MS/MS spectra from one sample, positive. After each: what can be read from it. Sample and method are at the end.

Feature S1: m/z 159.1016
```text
[159.1016:58] "C8H15O3+ precursor"
[146.9612:22]
[135.9454:18]
[131.9740:19]
[131.0493:25]
[128.9508:26]
[117.9599:19]
[113.9637:29]
[103.0756:39] "C5H11O2+"
[98.9757:21]
[85.0653:70] "C5H9O+"
[57.0707:100] "C4H9+"
[57.0343:45] "C3H5O+"
[55.9351:24]
```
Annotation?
Tentative composition C8H15O3+. Estimated probability 0.74. Eluted at 2.3 min.
Ranked candidates for C8H16O4 [M+H-H2O]+: pentanoic acid 2,3-dihydroxy-propyl ester, CCCCC(=O)OCC(O)CO: 0.15 | 1,3-dihydroxypropan-2-yl 3-methylbutanoate, CC(C)CC(=O)OC(CO)CO: 0.10 | 3-(3-methylbutyryl)-glycerol, CC(C)CC(=O)OCC(O)CO: 0.10 | not listed: 0.65

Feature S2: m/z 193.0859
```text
[193.0858:100] "C11H13O3+ precursor"
[178.0622:15] "C10H10O3+•"
[162.0673:3]
[161.0596:31] "C10H9O2+"
[151.0390:4] "C8H7O3+"
[135.0439:12] "C8H7O2+"
[133.1014:4]
[133.0647:21] "C9H9O+"
[123.0445:3] "C7H7O2+"
[119.0859:3] "C9H11+"
[107.0858:3] "C8H11+"
[105.0702:18] "C8H9+"
[91.0547:3] "C7H7+"
[58.0657:6]
```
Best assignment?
The ion is C11H13O3+. This scan alone may not settle the call. Estimated probability 0.93. Eluted at 3.0 min.

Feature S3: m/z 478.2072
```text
[210.0882:38] "C11H14O4+•"
[209.0806:100] "C11H13O4+"
[207.0650:81] "C11H11O4+"
[192.0779:27] "C11H12O3+•"
[191.0701:10] "C11H11O3+"
[182.0935:15] "C10H14O3+•"
[181.0855:28] "C10H13O3+"
[179.0698:14] "C10H11O3+"
[177.0546:38] "C10H9O3+"
[167.0699:11] "C9H11O3+"
[153.0911:10] "C9H13O2+"
[149.0594:30] "C9H9O2+"
[119.0493:11] "C8H7O+"
[93.0340:10] "C6H5O+"
```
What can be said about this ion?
Tentative composition C24H32NO9+. Estimated probability 0.80. Eluted at 3.1 min.

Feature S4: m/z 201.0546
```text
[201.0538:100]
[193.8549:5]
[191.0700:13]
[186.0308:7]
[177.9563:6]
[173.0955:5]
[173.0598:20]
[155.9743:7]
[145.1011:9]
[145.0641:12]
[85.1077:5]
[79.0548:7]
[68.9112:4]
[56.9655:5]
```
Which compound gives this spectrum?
Tentative composition C12H9O3+. Eluted at 3.0 min.

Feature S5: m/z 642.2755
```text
[210.0840:4]
[209.0805:100] "C11H13O4+"
[181.0854:23] "C10H13O3+"
[177.0543:27] "C10H9O3+"
[163.0389:3]
[153.0907:9] "C9H13O2+"
[149.0597:30] "C9H9O2+"
[125.0596:4] "C7H9O2+"
[121.0646:9] "C8H9O+"
[106.0416:5]
[93.0337:9] "C6H5O+"
```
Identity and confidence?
C30H44NO14+; most likely C30H40O14 as [M+NH4]+. No structure assigned. Estimated probability 0.90. Eluted at 2.5 min.

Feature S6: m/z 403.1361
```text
[403.1360:100] "C19H24NaO8+ precursor"
[382.0197:3]
[315.0201:3]
[207.0599:7]
[206.0549:60] "C9H11NaO4+•"
[195.9832:3]
[115.9269:2]
```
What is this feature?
Tentative composition C19H24NaO8+. Estimated probability 0.59. Eluted at 2.8 min.
Ranked candidates for C19H24O8 [M+Na]+: COc1cc(OC)c(OC(CO)C(O)c2ccc(O)c(OC)c2)c(OC)c1 (in silico): 0.06 | COc1cc(C(O)C(CO)Oc2c(OC)cc(CO)cc2OC)ccc1O: 0.04 | not listed: 0.90

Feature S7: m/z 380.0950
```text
[380.0950:100] "C15H19NNaO9+ precursor"
[264.1383:1]
[218.0423:17] "C9H9NNaO4+"
[217.0469:1] "C10H10NaO4+"
[200.0307:2]
[185.0419:15] "C6H10NaO5+"
[59.9562:1]
```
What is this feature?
[M+Na]+ of C15H19NO9; a weak lead is HMBOA + O-Hex, COc1ccc2c(c1)OC(OC1OC(CO)C(O)C(O)C1O)C(=O)N2 or something close to it. Estimated probability 0.69. Eluted at 2.3 min.
Ranked candidates for C15H19NO9 [M+Na]+: HMBOA + O-Hex, COc1ccc2c(c1)OC(OC1OC(CO)C(O)C(O)C1O)C(=O)N2: 0.69 | cyclo-dopa 5-O-glucoside, O=C(O)C1Cc2cc(OC3OC(CO)C(O)C(O)C3O)c(O)cc2N1: 0.08 | O=C1Nc2ccc(CO)cc2OC1OC1OC(CO)C(O)C(O)C1O: 0.03 | not listed: 0.20

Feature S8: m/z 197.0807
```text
[193.1834:4]
[179.0699:31] "C10H11O3+"
[174.9849:11]
[152.0425:4]
[151.0746:5] "C9H11O2+"
[151.0389:100] "C8H7O3+"
[140.8622:4]
[125.0596:27] "C7H9O2+"
[73.0291:33] "C3H5O2+"
[62.9870:3]
```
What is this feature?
[M+H]+ of C10H12O4; best candidate, uncertain: beta-Hydroxypropiovanillone, COc1cc(C(=O)CCO)ccc1O. Likely class: Organooxygen compounds. Estimated probability 0.56. Eluted at 2.0 min.
Ranked candidates for C10H12O4 [M+H]+: beta-Hydroxypropiovanillone, COc1cc(C(=O)CCO)ccc1O: 0.56 | 3-hydroxy-1-(3-hydroxy-4-methoxyphenyl)propan-1-one, COc1ccc(C(=O)CCO)cc1O: 0.03 | not listed: 0.41

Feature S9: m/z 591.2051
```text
[591.2043:84] "C27H36NaO13+ precursor"
[381.1160:9] "C16H22NaO9+"
[365.1208:6] "C16H22NaO8+"
[233.0762:10]
[232.0704:100] "C11H13NaO4+•"
[217.0476:8] "C10H10NaO4+"
[203.0520:14] "C6H12NaO6+"
[201.0367:19] "C6H10NaO6+"
[185.0421:44] "C6H10NaO5+"
[113.0212:25] "C3H6NaO3+"
[112.0132:9]
[96.0188:10]
[95.0107:18] "C3H4NaO2+"
[83.0108:7] "C2H4NaO2+"
```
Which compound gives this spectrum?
C27H36NaO13+; most likely C27H36O13 as [M+Na]+. No structure assigned. Estimated probability 0.96. Eluted at 2.9 min.
Ranked candidates for C27H36O13 [M+Na]+: Citrusin B, COc1cc(C(O)C(CO)Oc2c(OC)cc(C=CCO)cc2OC)ccc1OC1OC(CO)C(O)C(O)C1O: 0.06 | COc1cc(C(O)C(COC2OC(CO)C(O)C(O)C2O)Oc2c(OC)cc(C=CCO)cc2OC)ccc1O: 0.05 | Guaiacylglycerol beta-sinapyl ether 7-O-glucoside, COc1cc(C(OC2OC(CO)C(O)C(O)C2O)C(CO)Oc2c(OC)cc(C=CCO)cc2OC)ccc1O: 0.05 | not listed: 0.84

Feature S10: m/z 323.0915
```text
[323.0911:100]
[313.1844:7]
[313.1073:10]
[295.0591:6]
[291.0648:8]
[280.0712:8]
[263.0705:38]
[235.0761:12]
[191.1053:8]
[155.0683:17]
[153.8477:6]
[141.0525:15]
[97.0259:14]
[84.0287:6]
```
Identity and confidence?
C19H15O5+; most likely C19H14O5 as [M+H]+. No structure assigned. Eluted at 3.1 min.

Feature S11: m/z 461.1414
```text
[461.1418:28] "C21H26NaO10+ precursor"
[292.0084:2]
[267.0826:4]
[266.0754:20] "C11H15NaO6+•"
[206.0507:5]
[205.0469:100] "C9H10NaO4+"
[177.0542:3]
```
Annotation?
C21H26NaO10+; most likely C21H26O10 as [M+Na]+. No structure assigned. Estimated probability 0.87. Eluted at 2.5 min.
Ranked candidates for C21H26O10 [M+Na]+: COc1cc(C(=O)C(CO)Oc2c(OC)cc(C(O)C(O)CO)cc2OC)ccc1O (in silico): 0.23 | not listed: 0.77

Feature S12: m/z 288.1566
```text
[288.1561:100] "C15H23NNaO3+ precursor"
[241.0230:5]
[195.7890:4]
[163.0384:21] "C9H7O3+"
[153.0181:15]
[86.0975:4] "C5H12N+"
```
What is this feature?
Tentative composition C15H23NNaO3+. This ion alone may not settle the call. Estimated probability 0.83. Eluted at 2.6 min.

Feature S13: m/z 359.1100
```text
[359.1100:100] "C17H20NaO7+ precursor"
[321.3557:7]
[177.0553:10] "C10H9O3+"
[162.0289:22] "C7H7NaO3+•"
[54.9270:5]
```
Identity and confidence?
Tentative composition C17H20NaO7+. Estimated probability 0.51. Eluted at 2.4 min.

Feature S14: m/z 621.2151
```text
[621.2141:84] "C28H38NaO14+ precursor"
[411.1275:9] "C17H24NaO10+"
[395.1324:8] "C17H24NaO9+"
[233.0776:37]
[232.0704:100] "C11H13NaO4+•"
[217.0486:9]
[203.0518:8]
[201.0364:17] "C6H10NaO6+"
[190.0619:8]
[185.0419:33] "C6H10NaO5+"
[113.0210:28] "C3H6NaO3+"
[95.0108:13] "C3H4NaO2+"
[84.0189:8]
[83.0111:12] "C2H4NaO2+"
```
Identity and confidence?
[M+Na]+ of C28H38O14; a weak lead is COc1cc(C(O)C(COC2OC(CO)C(O)C(O)C2O)Oc2c(OC)cc(C=CCO)cc2OC)cc(OC)c1O or something close to it. Estimated probability 0.52. Eluted at 2.9 min.
Ranked candidates for C28H38O14 [M+Na]+: COc1cc(C(O)C(COC2OC(CO)C(O)C(O)C2O)Oc2c(OC)cc(C=CCO)cc2OC)cc(OC)c1O: 0.12 | COc1cc(C(O)C(COC2C(O)OC(CO)C(O)C2O)Oc2c(OC)cc(C=CCO)cc2OC)cc(OC)c1O: 0.04 | COc1cc(C(OC2OC(CO)C(O)C(O)C2O)C(CO)Oc2c(OC)cc(C=CCO)cc2OC)cc(OC)c1O: 0.04 | not listed: 0.80

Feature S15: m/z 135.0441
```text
[135.0441:100] "C8H7O2+ precursor"
[126.9561:8]
[117.0338:13] "C8H5O+"
[107.0855:15]
[107.0494:18] "C7H7O+"
[102.0316:5]
[95.0499:9]
[93.0703:14]
[91.0547:8] "C7H7+"
[89.0391:20] "C7H5+"
[81.0325:5]
[79.0549:22] "C6H7+"
[76.9336:5]
[55.9351:6]
```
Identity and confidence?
C8H7O2+; most likely C8H6O2 as [M+H]+. No structure assigned. Estimated probability 0.80. Eluted at 2.9 min.
Ranked candidates for C8H6O2 [M+H]+: Phthalide, O=C1OCc2ccccc21: 0.05 | cycloocta-2,5,7-triene-1,4-dione, O=c1ccccc(=O)cc1: 0.05 | 4H-1-benzofuran-2-one, O=C1C=C2CC=CC=C2O1: 0.04 | Phthalaldehyde, O=Cc1ccccc1C=O: 0.03 | not listed: 0.83

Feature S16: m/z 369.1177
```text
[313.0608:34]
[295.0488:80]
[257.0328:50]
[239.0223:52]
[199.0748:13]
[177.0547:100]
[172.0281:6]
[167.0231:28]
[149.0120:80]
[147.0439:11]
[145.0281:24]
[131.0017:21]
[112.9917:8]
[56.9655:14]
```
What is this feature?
The ion is C17H21O9+. This ion alone may not settle the call. Some main peaks are unassigned, so the spectrum may be mixed. Eluted at 2.6 min.

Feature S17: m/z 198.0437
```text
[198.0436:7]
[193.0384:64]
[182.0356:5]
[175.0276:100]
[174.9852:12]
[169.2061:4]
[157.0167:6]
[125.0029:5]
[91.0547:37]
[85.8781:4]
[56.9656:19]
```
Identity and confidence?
Reads as metal adduct ion. Estimated probability 0.65. Eluted at 3.2 min.

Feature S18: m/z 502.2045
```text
[502.2045:89] "C24H33NNaO9+ precursor"
[292.1154:21] "C13H19NNaO5+"
[274.1043:3]
[262.1051:18] "C12H17NNaO4+"
[260.0896:2]
[250.0825:3]
[248.0884:5]
[237.0275:3]
[233.0778:25] "C11H14NaO4+"
[232.0705:100] "C11H13NaO4+•"
[217.0470:4] "C10H10NaO4+"
```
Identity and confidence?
C24H33NNaO9+; most likely C24H33NO9 as [M+Na]+. No structure assigned. Estimated probability 0.79. Eluted at 2.9 min.
Ranked candidates for C24H33NO9 [M+Na]+: COc1cc(C(NCCO)C(CO)Oc2c(OC)cc(C=CCO)cc2OC)cc(OC)c1O (in silico): 0.20 | not listed: 0.80

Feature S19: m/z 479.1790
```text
[479.1787:100] "C24H28N2NaO7+ precursor"
[313.1160:4] "C15H18N2NaO4+"
[307.9799:2]
[288.1389:3]
[287.1362:41] "C14H20N2NaO3+"
[190.8594:2]
[177.0537:3]
[129.1252:2]
[63.0305:1]
[59.0897:2]
[58.0884:1]
```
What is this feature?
C24H28N2NaO7+; most likely C24H28N2O7 as [M+Na]+. No structure assigned. Likely class: Cinnamic acids and derivatives. Estimated probability 0.88. Eluted at 3.5 min.

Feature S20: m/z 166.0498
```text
[166.0497:100] "C8H8NO3+ precursor"
[151.0260:2] "C7H5NO3+•"
[150.0672:3]
[147.0439:2]
[142.9665:1]
[141.0547:2]
[138.0551:2] "C7H8NO2+"
[123.0441:11] "C7H7O2+"
[122.0601:8] "C7H8NO+"
[120.9809:2]
[110.0603:5] "C6H8NO+"
[102.9703:4]
[95.0496:9] "C6H7O+"
[84.9602:13]
```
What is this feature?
C8H8NO3+; most likely C8H7NO3 as [M+H]+. No structure assigned. This scan alone may not settle the call. Estimated probability 0.86. Eluted at 2.8 min.
Ranked candidates for C8H7NO3 [M+H]+: Coixol, COc1ccc2nc(O)oc2c1: 0.26 | 5-methoxy-3H-1,3-benzoxazol-2-one, COc1ccc2oc(=O)[nH]c2c1: 0.05 | not listed: 0.69

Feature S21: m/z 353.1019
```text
[353.0997:9] "C20H17O6+ precursor"
[335.0913:13] "C20H15O5+"
[309.1116:38] "C19H17O4+"
[281.1166:100] "C18H17O3+"
[277.0865:22] "C18H13O3+"
[249.0890:18]
[218.8210:7]
[191.0726:8]
[177.0544:9] "C10H9O3+"
[152.9785:9]
[64.9173:6]
```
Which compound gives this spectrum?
C20H17O6+; most likely C20H16O6 as [M+H]+. No structure assigned. Estimated probability 0.82. Eluted at 3.3 min.

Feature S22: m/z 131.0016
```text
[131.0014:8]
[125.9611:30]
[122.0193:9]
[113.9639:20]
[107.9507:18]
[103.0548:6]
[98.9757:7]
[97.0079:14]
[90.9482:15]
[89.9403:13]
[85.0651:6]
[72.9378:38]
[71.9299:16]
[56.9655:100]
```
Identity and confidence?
Reads as inorganic or metal-containing ion. Estimated probability 0.80. Eluted at 2.7 min.

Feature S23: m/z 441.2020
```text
[368.0819:5]
[367.0809:32]
[353.0657:3]
[349.0696:8]
[335.0541:20]
[291.0659:3]
[265.1548:25] "C14H21N2O3+"
[248.1271:3]
[214.0335:3]
[178.0573:5]
[177.0546:100] "C10H9O3+"
[145.0284:23] "C9H5O2+"
[115.0870:6] "C5H11N2O+"
[72.0815:3]
```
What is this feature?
Tentative composition C24H29N2O6+. This spectrum alone may not be enough to confirm it. Estimated probability 0.64. Eluted at 3.2 min.
Ranked candidates for C24H28N2O6 [M+H]+: Diferuloyl putrescine, COc1cc(C=CC(=O)NCCCCNC(=O)C=Cc2ccc(O)c(OC)c2)ccc1O: 0.31 | COc1cc(C=CC(=O)N(CCCCN)C(=O)C=Cc2ccc(O)c(OC)c2)ccc1O: 0.03 | not listed: 0.66

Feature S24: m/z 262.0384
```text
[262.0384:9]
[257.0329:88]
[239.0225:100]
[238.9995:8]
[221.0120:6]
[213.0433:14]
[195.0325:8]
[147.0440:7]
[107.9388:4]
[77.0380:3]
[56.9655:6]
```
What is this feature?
Reads as metal adduct ion. Estimated probability 0.54. Eluted at 2.6 min.

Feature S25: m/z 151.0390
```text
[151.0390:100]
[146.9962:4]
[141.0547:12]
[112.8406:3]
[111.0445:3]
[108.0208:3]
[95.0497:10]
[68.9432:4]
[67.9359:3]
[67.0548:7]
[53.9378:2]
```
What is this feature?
The ion is C8H7O3+. Eluted at 2.8 min.

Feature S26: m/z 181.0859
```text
[181.0858:60] "C10H13O3+ precursor"
[176.9804:20]
[171.0650:28]
[163.0385:14]
[149.0594:34] "C9H9O2+"
[140.0680:20]
[139.0755:100] "C8H11O2+"
[125.0601:12] "C7H9O2+"
[124.0521:34] "C7H8O2+•"
[121.0646:28] "C8H9O+"
[116.9722:18]
[95.0492:13] "C6H7O+"
[93.0702:15] "C7H9+"
[65.0393:11] "C5H5+"
```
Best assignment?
C10H13O3+; most likely C10H12O3 as [M+H]+. No structure assigned. Estimated probability 0.82. Eluted at 3.4 min.

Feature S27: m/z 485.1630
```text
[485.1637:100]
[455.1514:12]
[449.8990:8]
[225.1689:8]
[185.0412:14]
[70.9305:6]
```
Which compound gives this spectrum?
Tentative composition C20H30NaO12+. Eluted at 2.2 min.

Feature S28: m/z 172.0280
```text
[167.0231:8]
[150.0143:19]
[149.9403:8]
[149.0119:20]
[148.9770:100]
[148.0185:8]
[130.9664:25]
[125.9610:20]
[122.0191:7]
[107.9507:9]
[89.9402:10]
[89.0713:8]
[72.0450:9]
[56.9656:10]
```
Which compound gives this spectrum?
Reads as inorganic or metal-containing ion. Estimated probability 0.80. Eluted at 2.7 min.

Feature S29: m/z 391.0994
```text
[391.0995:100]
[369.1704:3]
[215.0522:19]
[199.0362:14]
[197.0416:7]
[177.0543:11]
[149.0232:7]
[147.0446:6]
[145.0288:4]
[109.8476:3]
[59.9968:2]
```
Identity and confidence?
Small ions: 149.0232 C8H5O3+. Eluted at 2.6 min.

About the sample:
MS platform: Q Exactive
Method: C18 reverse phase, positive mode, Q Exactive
Run type: blank
Title: ONR Primary - Stool and Plasma
Keywords: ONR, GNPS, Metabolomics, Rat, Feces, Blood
